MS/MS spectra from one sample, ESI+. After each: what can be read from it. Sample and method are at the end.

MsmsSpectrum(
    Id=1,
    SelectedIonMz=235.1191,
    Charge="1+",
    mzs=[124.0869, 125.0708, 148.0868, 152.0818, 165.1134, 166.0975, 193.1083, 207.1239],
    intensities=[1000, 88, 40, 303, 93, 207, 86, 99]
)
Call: Tentative composition C11H15N4O2+. tR 13.1 min.
Assigned peaks: 124.0869 = C6H10N3+ | 125.0708 = C6H9N2O+ | 148.0868 = C8H10N3+ loss of C3H5NO2 | 152.0818 = C7H10N3O+ loss of C4H5NO | 165.1134 = C8H13N4+ loss of C3H2O2 | 166.0975 = C8H12N3O+ loss of C3H3NO | 193.1083 = C9H13N4O+ loss of C2H2O | 207.1239 = C10H15N4O+ loss of CO

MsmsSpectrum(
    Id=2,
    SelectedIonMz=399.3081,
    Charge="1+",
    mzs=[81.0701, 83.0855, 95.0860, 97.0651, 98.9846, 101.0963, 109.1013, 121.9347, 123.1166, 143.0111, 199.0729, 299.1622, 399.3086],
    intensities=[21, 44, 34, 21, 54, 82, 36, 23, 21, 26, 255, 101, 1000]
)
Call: The ion is C21H44NaO5+. This ion alone may not settle the call. tR 11.2 min.

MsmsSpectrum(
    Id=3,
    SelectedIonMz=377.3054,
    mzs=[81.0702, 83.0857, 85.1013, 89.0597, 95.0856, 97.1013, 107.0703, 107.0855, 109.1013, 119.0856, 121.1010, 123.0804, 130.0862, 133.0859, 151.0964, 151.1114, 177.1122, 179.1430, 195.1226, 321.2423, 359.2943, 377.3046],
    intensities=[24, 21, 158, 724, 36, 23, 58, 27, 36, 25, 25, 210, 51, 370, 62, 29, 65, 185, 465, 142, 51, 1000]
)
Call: Tentative composition C24H41O3+. tR 11.0 min.
Assigned peaks: 85.1013 = C6H13+ | 95.0856 = C7H11+ | 107.0703 = C4H11O3+ | 109.1013 = C8H13+ | 123.0804 = C8H11O+ | 179.1430 = C12H19O+ | 321.2423 = C20H33O3+ loss of C4H8 | 359.2943 = C24H39O2+ loss of H2O | 377.3046 = C24H41O3+ precursor

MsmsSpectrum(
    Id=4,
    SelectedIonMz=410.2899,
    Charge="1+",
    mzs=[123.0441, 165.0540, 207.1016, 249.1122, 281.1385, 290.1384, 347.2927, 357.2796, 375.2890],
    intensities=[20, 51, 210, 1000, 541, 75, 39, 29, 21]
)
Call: Formula candidates: C23H40NO5+ (47% of fragment height). tR 11.1 min.

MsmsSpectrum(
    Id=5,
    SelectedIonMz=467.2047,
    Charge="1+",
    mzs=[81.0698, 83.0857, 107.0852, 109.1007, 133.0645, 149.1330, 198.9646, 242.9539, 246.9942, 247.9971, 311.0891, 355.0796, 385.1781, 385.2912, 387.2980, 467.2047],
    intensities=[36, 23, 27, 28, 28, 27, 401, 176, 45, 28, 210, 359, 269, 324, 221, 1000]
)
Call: Small ions: 133.0645 C9H9O+, 109.1007 C8H13+, 107.0852 C8H11+, 83.0857 C6H11+, 81.0698 C6H9+. tR 10.7 min.

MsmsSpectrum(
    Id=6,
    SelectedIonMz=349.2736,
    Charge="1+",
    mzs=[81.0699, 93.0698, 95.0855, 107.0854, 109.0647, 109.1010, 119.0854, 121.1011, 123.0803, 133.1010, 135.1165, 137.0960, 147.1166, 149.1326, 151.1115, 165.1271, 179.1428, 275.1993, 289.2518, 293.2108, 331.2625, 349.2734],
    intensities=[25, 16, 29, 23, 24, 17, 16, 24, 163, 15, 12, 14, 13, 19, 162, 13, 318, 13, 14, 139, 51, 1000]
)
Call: Tentatively 12,15-Epoxy-13,14-dimethyleicosa-10,12,14-trienoic acid, CCCCCc1oc(C=CCCCCCCCCC(=O)O)c(C)c1C or a related isomer (C22H36O3, [M+H]+). tR 10.7 min.
Assigned peaks: 81.0699 = C6H9+ | 93.0698 = C7H9+ | 95.0855 = C7H11+ | 107.0854 = C8H11+ | 109.0647 = C7H9O+ | 109.1010 = C8H13+ | 119.0854 = C9H11+ | 121.1011 = C9H13+ | 123.0803 = C8H11O+ | 133.1010 = C10H13+ | 137.0960 = C9H13O+ | 147.1166 = C11H15+ | 149.1326 = C11H17+ | 151.1115 = C10H15O+ | 165.1271 = C11H17O+ | 179.1428 = C12H19O+ | 289.2518 = C20H33O+ loss of C2H4O2 | 293.2108 = C18H29O3+ loss of C4H8 | 331.2625 = C22H35O2+ loss of H2O | 349.2734 = C22H37O3+ precursor
Ranked candidates for C22H36O3 [M+H]+: 52% 12,15-Epoxy-13,14-dimethyleicosa-10,12,14-trienoic acid, CCCCCc1oc(C=CCCCCCCCCC(=O)O)c(C)c1C | 48% not listed

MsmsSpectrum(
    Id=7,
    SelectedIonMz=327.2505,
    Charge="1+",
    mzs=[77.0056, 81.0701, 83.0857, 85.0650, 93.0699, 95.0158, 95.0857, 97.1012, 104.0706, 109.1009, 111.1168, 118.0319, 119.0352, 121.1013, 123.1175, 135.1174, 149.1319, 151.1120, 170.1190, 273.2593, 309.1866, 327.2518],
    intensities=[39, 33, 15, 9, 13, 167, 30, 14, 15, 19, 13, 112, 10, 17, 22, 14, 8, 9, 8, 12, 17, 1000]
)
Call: The ion is C17H36NaO4+. This ion alone may not settle the call. tR 10.7 min.

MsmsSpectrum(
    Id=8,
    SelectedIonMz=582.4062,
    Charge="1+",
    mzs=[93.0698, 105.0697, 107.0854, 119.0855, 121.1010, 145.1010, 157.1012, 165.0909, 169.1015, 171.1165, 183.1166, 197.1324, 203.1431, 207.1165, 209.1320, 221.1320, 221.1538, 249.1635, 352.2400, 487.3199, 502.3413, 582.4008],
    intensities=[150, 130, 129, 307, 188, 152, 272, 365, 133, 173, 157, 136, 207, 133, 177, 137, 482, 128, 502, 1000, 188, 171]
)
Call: Small ions: 171.1165 C13H15+, 169.1015 C13H13+, 165.0909 C10H13O2+, 157.1012 C12H13+, 145.1010 C11H13+, 121.1010 C9H13+, 119.0855 C9H11+, 107.0854 C8H11+, 105.0697 C8H9+, 93.0698 C7H9+. tR 11.5 min.

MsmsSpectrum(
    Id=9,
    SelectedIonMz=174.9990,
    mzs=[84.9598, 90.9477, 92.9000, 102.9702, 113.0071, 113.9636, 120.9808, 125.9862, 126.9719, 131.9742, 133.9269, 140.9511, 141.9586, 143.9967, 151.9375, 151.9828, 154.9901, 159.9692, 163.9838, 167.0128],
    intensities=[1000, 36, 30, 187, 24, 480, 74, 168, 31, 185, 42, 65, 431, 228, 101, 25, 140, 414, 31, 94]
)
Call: Reads as inorganic or metal-containing ion. tR 13.2 min.

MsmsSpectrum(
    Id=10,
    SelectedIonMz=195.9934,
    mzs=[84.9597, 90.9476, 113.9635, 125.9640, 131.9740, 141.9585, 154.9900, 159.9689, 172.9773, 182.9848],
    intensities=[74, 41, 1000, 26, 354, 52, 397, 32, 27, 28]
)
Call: Reads as inorganic or metal-containing ion. tR 13.2 min.

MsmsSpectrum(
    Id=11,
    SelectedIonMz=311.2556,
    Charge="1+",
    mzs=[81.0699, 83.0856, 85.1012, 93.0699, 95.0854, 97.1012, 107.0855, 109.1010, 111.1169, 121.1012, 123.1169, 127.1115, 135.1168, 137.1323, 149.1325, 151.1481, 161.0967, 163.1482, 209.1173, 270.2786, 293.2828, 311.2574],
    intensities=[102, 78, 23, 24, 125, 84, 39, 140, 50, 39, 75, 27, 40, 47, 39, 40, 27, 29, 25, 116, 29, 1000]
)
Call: Small ions: 111.1169 C8H15+, 109.1010 C8H13+, 107.0855 C8H11+, 97.1012 C7H13+, 95.0854 C7H11+, 93.0699 C7H9+, 85.1012 C6H13+, 83.0856 C6H11+, 81.0699 C6H9+. tR 11.0 min.

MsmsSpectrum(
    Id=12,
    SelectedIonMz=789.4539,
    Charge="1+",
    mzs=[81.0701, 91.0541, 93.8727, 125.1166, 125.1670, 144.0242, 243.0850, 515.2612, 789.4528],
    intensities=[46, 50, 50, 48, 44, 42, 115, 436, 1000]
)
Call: Small ions: 91.0541 C7H7+, 81.0701 C6H9+. tR 11.4 min.

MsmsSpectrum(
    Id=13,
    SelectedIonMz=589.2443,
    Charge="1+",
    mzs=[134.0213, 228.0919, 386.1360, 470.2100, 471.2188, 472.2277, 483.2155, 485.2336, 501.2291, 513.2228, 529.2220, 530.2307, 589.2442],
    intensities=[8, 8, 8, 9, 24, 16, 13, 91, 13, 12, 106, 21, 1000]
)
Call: Tentative composition C35H33N4O5+. tR 11.3 min.
Assigned peaks: 472.2277 = C33H30NO2+ | 483.2155 = C31H31O5+ | 485.2336 = C32H29N4O+ | 501.2291 = C32H29N4O2+ loss of C3H4O3 | 529.2220 = C33H29N4O3+ loss of C2H4O2 | 589.2442 = C35H33N4O5+ precursor
Ranked candidates for C35H32N4O5 [M+H]+: 27% C=CC1=C(C)c2cc3[nH]c(c(C=CC(=O)O)c3C)c3c4nc(cc5[nH]c(cc1n2)c(C)c5CC)C(C)=C4C(=O)C3C(=O)OC | 73% not listed

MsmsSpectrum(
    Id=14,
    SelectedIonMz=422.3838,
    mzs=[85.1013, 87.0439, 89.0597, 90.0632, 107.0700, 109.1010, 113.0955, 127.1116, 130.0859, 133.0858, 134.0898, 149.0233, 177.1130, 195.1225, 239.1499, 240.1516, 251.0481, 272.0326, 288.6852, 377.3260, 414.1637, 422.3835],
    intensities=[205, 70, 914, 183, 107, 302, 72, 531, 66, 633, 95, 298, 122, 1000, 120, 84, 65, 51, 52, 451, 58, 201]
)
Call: Tentative composition C23H52NO5+. tR 11.0 min.
Assigned peaks: 85.1013 = C6H13+ | 87.0439 = C4H7O2+ | 107.0700 = C4H11O3+ | 109.1010 = C8H13+ | 113.0955 = C7H13O+ | 127.1116 = C8H15O+ | 195.1225 = C8H19O5+ | 377.3260 = C21H45O5+ loss of C2H7N | 422.3835 = C23H52NO5+ precursor
Ranked candidates for C23H48O5 [M+NH4]+: 27% 2-[2-[2-(2-pentadecoxyethoxy)ethoxy]ethoxy]ethanol, CCCCCCCCCCCCCCCOCCOCCOCCOCCO | 73% not listed

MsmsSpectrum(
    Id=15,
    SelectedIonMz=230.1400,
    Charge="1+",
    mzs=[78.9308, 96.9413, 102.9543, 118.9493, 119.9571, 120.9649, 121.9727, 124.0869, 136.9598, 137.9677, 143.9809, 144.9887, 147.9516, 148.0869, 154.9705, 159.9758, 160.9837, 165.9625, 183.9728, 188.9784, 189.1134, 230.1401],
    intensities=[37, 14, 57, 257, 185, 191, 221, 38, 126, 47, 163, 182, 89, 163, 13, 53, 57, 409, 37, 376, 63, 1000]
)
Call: Tentative composition C12H16N5+. The call may need more than this one scan. Some main peaks are unassigned, so the spectrum may be mixed. tR 13.1 min.

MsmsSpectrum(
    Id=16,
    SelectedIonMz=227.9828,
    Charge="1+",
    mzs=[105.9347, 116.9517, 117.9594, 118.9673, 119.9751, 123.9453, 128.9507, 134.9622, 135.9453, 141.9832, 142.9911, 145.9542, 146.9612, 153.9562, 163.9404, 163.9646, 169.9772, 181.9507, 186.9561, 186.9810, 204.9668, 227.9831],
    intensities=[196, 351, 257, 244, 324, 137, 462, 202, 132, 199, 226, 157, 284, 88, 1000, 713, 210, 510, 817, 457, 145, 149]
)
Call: Reads as inorganic or metal-containing ion. tR 13.2 min.

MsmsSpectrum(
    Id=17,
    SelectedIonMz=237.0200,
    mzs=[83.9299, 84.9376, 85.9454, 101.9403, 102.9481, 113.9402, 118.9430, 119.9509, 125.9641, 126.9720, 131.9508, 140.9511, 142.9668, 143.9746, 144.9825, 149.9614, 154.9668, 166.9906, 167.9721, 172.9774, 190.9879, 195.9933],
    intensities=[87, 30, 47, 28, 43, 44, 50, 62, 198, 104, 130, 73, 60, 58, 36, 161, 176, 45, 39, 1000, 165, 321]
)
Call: Reads as inorganic or metal-containing ion. tR 13.2 min.

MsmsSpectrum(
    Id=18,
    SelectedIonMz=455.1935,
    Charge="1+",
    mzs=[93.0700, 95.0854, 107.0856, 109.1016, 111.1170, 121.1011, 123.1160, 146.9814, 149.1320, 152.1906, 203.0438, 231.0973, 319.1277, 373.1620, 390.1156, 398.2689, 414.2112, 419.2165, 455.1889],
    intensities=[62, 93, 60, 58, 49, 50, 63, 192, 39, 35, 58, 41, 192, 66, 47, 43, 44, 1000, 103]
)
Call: Precursor loses HCl to 419.2165. Small ions: 121.1011 C9H13+, 109.1016 C8H13+, 107.0856 C8H11+, 95.0854 C7H11+, 93.0700 C7H9+. tR 10.8 min.

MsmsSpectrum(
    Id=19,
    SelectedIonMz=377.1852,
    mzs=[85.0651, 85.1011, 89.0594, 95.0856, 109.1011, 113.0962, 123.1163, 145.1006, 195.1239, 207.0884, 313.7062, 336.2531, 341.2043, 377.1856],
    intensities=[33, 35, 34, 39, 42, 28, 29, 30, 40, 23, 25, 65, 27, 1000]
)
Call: C19H31NaO4P+; most likely C19H31O4P as [M+Na]+. No structure assigned. Class: Organic phosphoric acids and derivatives. This ion alone may not settle the call. tR 10.8 min.
Assigned peaks: 85.0651 = C5H9O+ | 85.1011 = C6H13+ | 95.0856 = C7H11+ | 109.1011 = C8H13+ | 113.0962 = C7H13O+ | 123.1163 = C9H15+ | 145.1006 = C11H13+ | 377.1856 = C19H31NaO4P+ precursor

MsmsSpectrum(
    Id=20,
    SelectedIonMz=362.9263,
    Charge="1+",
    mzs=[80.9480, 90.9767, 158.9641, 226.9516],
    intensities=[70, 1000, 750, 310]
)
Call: Reads as salt cluster ion (C5H5O10Na6+). tR 13.1 min.

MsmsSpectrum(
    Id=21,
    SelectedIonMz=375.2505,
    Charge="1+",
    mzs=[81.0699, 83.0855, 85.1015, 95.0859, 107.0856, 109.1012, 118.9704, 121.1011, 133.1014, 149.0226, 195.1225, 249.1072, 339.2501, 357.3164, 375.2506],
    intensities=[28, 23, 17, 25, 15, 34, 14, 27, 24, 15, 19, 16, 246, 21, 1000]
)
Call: Tentative composition C21H36NaO4+. tR 10.8 min.

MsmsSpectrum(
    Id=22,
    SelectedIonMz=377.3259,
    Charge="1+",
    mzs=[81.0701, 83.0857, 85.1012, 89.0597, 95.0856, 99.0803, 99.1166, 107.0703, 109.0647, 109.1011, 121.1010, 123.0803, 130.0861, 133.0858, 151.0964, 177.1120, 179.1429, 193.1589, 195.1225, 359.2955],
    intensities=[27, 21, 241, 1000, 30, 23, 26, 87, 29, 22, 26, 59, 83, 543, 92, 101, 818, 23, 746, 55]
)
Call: Tentatively 2-[2-[2-(2-tridecoxyethoxy)ethoxy]ethoxy]ethanol, CCCCCCCCCCCCCOCCOCCOCCOCCO or a related isomer (C21H44O5, [M+H]+). Class: Organooxygen compounds. tR 11.0 min.
Assigned peaks: 85.1012 = C6H13+ | 107.0703 = C4H11O3+ | 123.0803 = C8H11O+ | 151.0964 = C6H15O4+ | 179.1429 = C12H19O+ | 195.1225 = C8H19O5+
Ranked candidates for C21H44O5 [M+H]+: 59% 2-[2-[2-(2-tridecoxyethoxy)ethoxy]ethoxy]ethanol, CCCCCCCCCCCCCOCCOCCOCCOCCO | 41% not listed

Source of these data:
Source given for the study: environmental samples
Instrument: Q Exactive
Preparation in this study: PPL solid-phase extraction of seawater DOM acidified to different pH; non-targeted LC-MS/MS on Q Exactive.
Sample metadata: setting: coastal pier, seawater; extract: PPL solid-phase extraction at pH 4; treatment: sample pH 4 before extraction; material: seawater dissolved organic matter
Title: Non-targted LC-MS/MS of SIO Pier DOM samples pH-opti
Keywords: DOM, non-targted metabolomics, San Diego, Ocean
Accession: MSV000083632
